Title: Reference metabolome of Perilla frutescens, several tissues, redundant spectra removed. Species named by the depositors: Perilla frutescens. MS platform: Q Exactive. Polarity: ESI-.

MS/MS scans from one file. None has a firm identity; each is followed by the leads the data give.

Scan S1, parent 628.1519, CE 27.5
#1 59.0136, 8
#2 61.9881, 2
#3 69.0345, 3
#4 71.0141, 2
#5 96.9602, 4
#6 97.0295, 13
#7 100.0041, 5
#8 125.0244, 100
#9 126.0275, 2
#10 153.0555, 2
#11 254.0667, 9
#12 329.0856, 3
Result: Low-mass fragments fit 125.0244 C6H5O3-, 97.0295 C5H5O2-, 59.0136 C2H3O2-.

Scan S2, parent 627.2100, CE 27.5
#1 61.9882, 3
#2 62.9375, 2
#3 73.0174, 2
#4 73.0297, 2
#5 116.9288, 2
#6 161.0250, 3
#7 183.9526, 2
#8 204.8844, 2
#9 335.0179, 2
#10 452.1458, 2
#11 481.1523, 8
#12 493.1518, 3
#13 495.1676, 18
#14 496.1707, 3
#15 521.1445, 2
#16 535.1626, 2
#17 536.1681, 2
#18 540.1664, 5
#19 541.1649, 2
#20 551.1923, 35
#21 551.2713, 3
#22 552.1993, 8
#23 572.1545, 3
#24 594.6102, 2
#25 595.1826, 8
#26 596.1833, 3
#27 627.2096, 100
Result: Precursor loses C5H8O4 to 495.1676, C6H10O4 to 481.1523. Low-mass fragments fit 73.0297 C3H5O2-.

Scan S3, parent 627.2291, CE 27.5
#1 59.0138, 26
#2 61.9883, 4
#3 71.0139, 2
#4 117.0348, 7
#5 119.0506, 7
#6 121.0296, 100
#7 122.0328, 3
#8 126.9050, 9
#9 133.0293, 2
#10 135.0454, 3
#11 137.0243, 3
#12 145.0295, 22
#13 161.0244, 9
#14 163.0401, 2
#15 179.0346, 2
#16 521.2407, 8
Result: Best ion formula, uncertain: C29H39O15-.
Peak assignments: 59.0138: C2H3O2-; 117.0348: C8H5O-; 119.0506: C8H7O-; 121.0296: C7H5O2-; 145.0295: C9H5O2-; 161.0244: C9H5O3-; 521.2407: C27H37O10- (C2H2O5 lost)

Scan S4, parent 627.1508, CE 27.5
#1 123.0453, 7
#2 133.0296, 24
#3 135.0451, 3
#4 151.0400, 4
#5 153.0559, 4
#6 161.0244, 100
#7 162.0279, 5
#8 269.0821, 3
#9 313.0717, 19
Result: Best ion formula, uncertain: C34H27O12-.
Candidates for C17H14O6 [2M-H]-, with the chance of each: 3,4-Dihydroxycinnamoyl-(Z)-2-(3,4-dihydroxyphenyl)ethenol, O=C(C=Cc1ccc(O)c(O)c1)OC=Cc1ccc(O)c(O)c1: 0.20; COC(=O)c1cc(COc2ccc3ccc(=O)oc3c2)c(C)o1: 0.11; O=C(C=Cc1ccc(O)c(O)c1)OC=Cc1cc(O)cc(O)c1: 0.07; not listed: 0.62
Peak assignments: 123.0453: C7H7O2-; 133.0296: C8H5O2-; 151.0400: C8H7O3-; 161.0244: C9H5O3-; 313.0717: C17H13O6-

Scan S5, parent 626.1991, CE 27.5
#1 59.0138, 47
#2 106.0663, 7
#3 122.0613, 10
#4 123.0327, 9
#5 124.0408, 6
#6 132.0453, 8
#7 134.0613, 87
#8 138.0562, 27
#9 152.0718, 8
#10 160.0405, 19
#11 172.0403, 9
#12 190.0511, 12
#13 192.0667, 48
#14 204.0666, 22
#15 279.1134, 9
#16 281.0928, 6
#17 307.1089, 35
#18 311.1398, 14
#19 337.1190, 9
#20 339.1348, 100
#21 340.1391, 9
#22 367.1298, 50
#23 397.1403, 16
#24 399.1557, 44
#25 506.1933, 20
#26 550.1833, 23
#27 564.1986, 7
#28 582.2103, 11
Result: Precursor loses CO2 to 582.2103. Low-mass fragments fit 152.0718 C8H10NO2-, 138.0562 C7H8NO2-, 124.0408 C6H6NO2-, 122.0613 C7H8NO-, 106.0663 C7H8N-, 59.0138 C2H3O2-. Ranked ion formulas (unconfirmed): C30H32N3O12- 0.24.

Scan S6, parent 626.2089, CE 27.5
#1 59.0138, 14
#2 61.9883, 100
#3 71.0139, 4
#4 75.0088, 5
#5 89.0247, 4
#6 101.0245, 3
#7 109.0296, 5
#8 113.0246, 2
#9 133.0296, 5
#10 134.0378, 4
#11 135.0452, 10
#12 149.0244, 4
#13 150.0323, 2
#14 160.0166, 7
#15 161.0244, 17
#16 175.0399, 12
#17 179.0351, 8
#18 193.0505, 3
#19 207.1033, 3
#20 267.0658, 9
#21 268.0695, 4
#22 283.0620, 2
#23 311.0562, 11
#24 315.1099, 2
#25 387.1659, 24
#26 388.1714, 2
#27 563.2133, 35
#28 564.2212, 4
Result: Low-mass fragments fit 109.0296 C6H5O2-, 59.0138 C2H3O2-.

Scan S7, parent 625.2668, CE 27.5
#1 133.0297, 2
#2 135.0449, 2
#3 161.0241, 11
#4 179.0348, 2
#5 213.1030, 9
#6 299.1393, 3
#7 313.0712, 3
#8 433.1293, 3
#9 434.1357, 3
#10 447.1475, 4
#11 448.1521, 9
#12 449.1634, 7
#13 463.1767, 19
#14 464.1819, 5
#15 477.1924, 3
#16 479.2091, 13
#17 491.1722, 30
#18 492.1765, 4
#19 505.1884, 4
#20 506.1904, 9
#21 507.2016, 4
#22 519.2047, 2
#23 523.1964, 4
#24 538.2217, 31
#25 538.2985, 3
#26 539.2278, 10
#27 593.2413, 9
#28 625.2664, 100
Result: C35H37N4O7-; most likely C35H38N4O7 as [M-H]-. No structure assigned.
Peak assignments: 133.0297: C8H5O2-; 135.0449: C8H7O2-; 161.0241: C9H5O3-; 179.0348: C9H7O4-; 213.1030: C13H13N2O-; 434.1357: C23H20N3O6- (C12H17NO lost); 447.1475: C27H19N4O3- (C8H18O4 lost); 448.1521: C24H22N3O6- (C11H15NO lost); 449.1634: C27H21N4O3- (C8H16O4 lost); 463.1767: C27H27O7- (C8H10N4 lost); 477.1924: C28H29O7- (C7H8N4 lost); 491.1722: C29H23N4O4- (C6H14O3 lost); 505.1884: C30H25N4O4- (C5H12O3 lost); 507.2016: C27H29N3O7-•; 519.2047: C31H27N4O4- (C4H10O3 lost); 593.2413: C34H33N4O6- (CH4O lost); 625.2664: C35H37N4O7- precursor

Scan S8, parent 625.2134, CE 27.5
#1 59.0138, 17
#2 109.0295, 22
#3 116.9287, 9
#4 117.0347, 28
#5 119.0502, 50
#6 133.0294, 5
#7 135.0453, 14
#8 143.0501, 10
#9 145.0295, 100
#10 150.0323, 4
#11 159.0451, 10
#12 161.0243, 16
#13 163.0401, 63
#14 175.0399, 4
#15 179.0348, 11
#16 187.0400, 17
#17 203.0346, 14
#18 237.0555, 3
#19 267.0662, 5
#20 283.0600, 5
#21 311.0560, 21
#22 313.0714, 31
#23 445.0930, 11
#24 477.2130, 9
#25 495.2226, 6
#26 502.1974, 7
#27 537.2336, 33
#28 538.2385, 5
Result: Best ion formula, uncertain: C29H37O15-.
Peak assignments: 59.0138: C2H3O2-; 109.0295: C6H5O2-; 117.0347: C8H5O-; 119.0502: C8H7O-; 133.0294: C8H5O2-; 135.0453: C8H7O2-; 143.0501: C10H7O-; 145.0295: C9H5O2-; 159.0451: C10H7O2-; 161.0243: C9H5O3-; 163.0401: C9H7O3-; 175.0399: C10H7O3-; 179.0348: C9H7O4-; 187.0400: C11H7O3-; 203.0346: C11H7O4-; 267.0662: C16H11O4-; 311.0560: C17H11O6-; 477.2130: C25H33O9- (C4H4O6 lost)

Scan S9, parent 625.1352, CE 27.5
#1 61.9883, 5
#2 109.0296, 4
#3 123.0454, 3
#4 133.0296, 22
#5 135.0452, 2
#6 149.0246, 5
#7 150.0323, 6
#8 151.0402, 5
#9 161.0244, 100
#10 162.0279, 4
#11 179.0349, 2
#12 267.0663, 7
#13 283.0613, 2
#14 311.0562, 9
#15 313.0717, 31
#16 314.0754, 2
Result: Ranked ion formulas (unconfirmed): C34H25O12- 0.79. The first would be C34H26O12 as [M-H]-. If C34H25O12-: fragment formulas: 313.0717 C17H13O6-, 311.0562 C17H11O6-, 267.0663 C16H11O4-, 161.0244 C9H5O3-, 151.0402 C8H7O3-, 149.0246 C8H5O3-, 133.0296 C8H5O2-.

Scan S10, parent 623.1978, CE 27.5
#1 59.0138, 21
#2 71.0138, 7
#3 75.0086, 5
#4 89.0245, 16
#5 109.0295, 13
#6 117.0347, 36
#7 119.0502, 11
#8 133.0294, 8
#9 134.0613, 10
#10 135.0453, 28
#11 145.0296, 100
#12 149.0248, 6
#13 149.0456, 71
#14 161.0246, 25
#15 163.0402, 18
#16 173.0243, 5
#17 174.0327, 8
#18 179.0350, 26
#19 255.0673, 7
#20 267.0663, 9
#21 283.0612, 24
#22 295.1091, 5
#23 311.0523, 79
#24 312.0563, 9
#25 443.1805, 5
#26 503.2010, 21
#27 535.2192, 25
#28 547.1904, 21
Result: C29H35O15-; most likely C29H36O15 as [M-H]-. No structure assigned.
Peak assignments: 59.0138: C2H3O2-; 71.0138: C3H3O2-; 75.0086: C2H3O3-; 89.0245: C3H5O3-; 109.0295: C6H5O2-; 117.0347: C8H5O-; 119.0502: C8H7O-; 133.0294: C8H5O2-; 135.0453: C8H7O2-; 145.0296: C9H5O2-; 149.0248: C8H5O3-; 149.0456: C5H9O5-; 161.0246: C9H5O3-; 163.0402: C9H7O3-; 179.0350: C9H7O4-; 255.0673: C15H11O4-; 267.0663: C16H11O4-; 283.0612: C16H11O5-; 535.2192: C27H35O11- (C2O4 lost)

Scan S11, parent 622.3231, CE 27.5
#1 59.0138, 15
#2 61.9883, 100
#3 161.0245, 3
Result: Low-mass fragments fit 59.0138 C2H3O2-. Ranked ion formulas (unconfirmed): C32H48NO11- 0.82.

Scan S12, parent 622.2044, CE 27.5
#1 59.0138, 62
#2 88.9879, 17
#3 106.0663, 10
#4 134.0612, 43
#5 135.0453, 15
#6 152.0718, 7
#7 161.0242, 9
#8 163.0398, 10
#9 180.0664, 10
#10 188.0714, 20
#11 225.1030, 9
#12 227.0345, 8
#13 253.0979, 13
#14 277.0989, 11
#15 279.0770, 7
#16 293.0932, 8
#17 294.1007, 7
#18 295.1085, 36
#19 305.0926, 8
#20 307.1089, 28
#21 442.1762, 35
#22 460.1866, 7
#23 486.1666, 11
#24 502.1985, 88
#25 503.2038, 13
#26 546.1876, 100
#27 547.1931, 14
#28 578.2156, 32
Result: Precursor loses CO2 to 578.2156. Low-mass fragments fit 152.0718 C8H10NO2-, 106.0663 C7H8N-, 59.0138 C2H3O2-.

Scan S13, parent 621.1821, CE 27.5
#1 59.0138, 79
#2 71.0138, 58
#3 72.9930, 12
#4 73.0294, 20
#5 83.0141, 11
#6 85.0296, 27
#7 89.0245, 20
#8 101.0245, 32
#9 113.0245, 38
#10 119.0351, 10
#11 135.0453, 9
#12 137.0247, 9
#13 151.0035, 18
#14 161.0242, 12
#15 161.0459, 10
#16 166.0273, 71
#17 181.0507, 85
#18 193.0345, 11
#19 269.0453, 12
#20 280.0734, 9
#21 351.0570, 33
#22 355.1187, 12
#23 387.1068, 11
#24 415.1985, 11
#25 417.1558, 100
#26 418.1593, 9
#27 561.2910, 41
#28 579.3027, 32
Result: [M+HCOO]- of C28H32O13; a weak lead is Podophyllotoxin, glucoside, COc1cc(C2c3cc4c(cc3C(OC3OC(CO)C(O)C(O)C3O)C3COC(=O)C23)OCO4)cc(OC)c1OC or something close to it.
Candidates for C28H32O13 [M+HCOO]-, with the chance of each: Podophyllotoxin, glucoside, COc1cc(C2c3cc4c(cc3C(OC3OC(CO)C(O)C(O)C3O)C3COC(=O)C23)OCO4)cc(OC)c1OC: 0.32; COc1cc2c(c(OC)c1OC)-c1cc3c(cc1C(OC1OC(CO)C(O)C(O)C1O)C1COC(=O)C1C2)OCO3: 0.04; not listed: 0.64
Peak assignments: 59.0138: C2H3O2-; 71.0138: C3H3O2-; 72.9930: C2HO3-; 73.0294: C3H5O2-; 83.0141: C4H3O2-; 85.0296: C4H5O2-; 89.0245: C3H5O3-; 101.0245: C4H5O3-; 113.0245: C5H5O3-; 119.0351: C4H7O4-; 135.0453: C8H7O2-; 137.0247: C7H5O3-; 161.0242: C9H5O3-; 161.0459: C6H9O5-; 166.0273: C8H6O4-•; 181.0507: C9H9O4-; 269.0453: C15H9O5-; 351.0570: C12H15O12-; 355.1187: C20H19O6-; 417.1558: C22H25O8-

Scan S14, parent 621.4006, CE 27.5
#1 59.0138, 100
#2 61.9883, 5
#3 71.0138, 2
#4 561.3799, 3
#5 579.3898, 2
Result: Best ion formula, uncertain: C35H57O9-.
Peak assignments: 59.0138: C2H3O2-

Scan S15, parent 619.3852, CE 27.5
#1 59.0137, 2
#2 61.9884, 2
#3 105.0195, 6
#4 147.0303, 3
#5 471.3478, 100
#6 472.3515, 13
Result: C35H55O9-; most likely C35H56O9 as [M-H]-. No structure assigned. Likely class: Prenol lipids.
Candidates for C35H56O9 [M-H]-, with the chance of each: CC1CCC2(C(=O)OC3OC(O)C(O)C(O)C3O)CCC3(C)C(=CCC4C5(C)CCC(O)C(C)(C)C5CCC43C)C2C1(C)O: 0.13; not listed: 0.87
Peak assignments: 105.0195: C3H5O4-; 471.3478: C30H47O4- (C5H8O5 lost)

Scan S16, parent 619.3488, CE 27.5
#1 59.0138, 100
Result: C34H51O10-; most likely C34H52O10 as [M-H]-. No structure assigned.
Peak assignments: 59.0138: C2H3O2-

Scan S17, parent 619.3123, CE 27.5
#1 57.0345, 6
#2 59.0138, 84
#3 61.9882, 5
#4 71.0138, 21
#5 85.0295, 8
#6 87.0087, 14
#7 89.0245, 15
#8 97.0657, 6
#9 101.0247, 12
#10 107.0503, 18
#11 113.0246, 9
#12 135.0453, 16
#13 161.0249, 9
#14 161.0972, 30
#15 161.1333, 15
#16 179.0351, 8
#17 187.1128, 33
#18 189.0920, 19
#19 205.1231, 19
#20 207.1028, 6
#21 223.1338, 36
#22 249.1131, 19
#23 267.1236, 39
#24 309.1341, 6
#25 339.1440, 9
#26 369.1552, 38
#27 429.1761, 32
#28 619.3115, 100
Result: Low-mass fragments fit 161.0972 C11H13O-, 113.0246 C5H5O3-, 107.0503 C7H7O-, 101.0247 C4H5O3-, 97.0657 C6H9O-, 89.0245 C3H5O3-, 87.0087 C3H3O3-, 85.0295 C4H5O2-, 71.0138 C3H3O2-, 59.0138 C2H3O2-, 57.0345 C3H5O-.

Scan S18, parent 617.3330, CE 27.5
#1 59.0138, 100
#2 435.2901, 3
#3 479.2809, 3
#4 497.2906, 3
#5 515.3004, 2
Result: C34H49O10-; most likely C34H50O10 as [M-H]-. No structure assigned.
Peak assignments: 59.0138: C2H3O2-

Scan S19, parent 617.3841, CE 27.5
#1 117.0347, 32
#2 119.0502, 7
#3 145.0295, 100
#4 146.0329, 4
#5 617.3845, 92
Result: [M-H]- of C39H54O6; a weak lead is 3-O-E-p-coumaroyl alphitolic acid, C=C(C)C1CCC2(C(=O)O)CCC3(C)C(CCC4C5(C)CC(O)C(OC(=O)C=Cc6ccc(O)cc6)C(C)(C)C5CCC43C)C12 or something close to it. Likely class: Prenol lipids.
Candidates for C39H54O6 [M-H]-, with the chance of each: 3-O-cis-Coumaroylmaslinic acid, CC1(C)CCC2(C(=O)O)CCC3(C)C(=CCC4C5(C)CC(O)C(OC(=O)C=Cc6ccc(O)cc6)C(C)(C)C5CCC43C)C2C1: 0.10; CC1CCC2(C(=O)O)CCC3(C)C(=CCC4C5(C)CC(O)C(OC(=O)C=Cc6ccc(O)cc6)C(C)(C)C5CCC43C)C2C1C: 0.05; 3-O-E-p-coumaroyl alphitolic acid, C=C(C)C1CCC2(C(=O)O)CCC3(C)C(CCC4C5(C)CC(O)C(OC(=O)C=Cc6ccc(O)cc6)C(C)(C)C5CCC43C)C12: 0.05; CC1CC(C(=O)O)C2CCC3(C)C(=CCC4C5(C)CC(O)C(OC(=O)C=Cc6ccc(O)cc6)C(C)(C)C5CCC43C)C2C1C: 0.04; not listed: 0.76
Peak assignments: 117.0347: C8H5O-; 119.0502: C8H7O-; 145.0295: C9H5O2-; 617.3845: C39H53O6- precursor
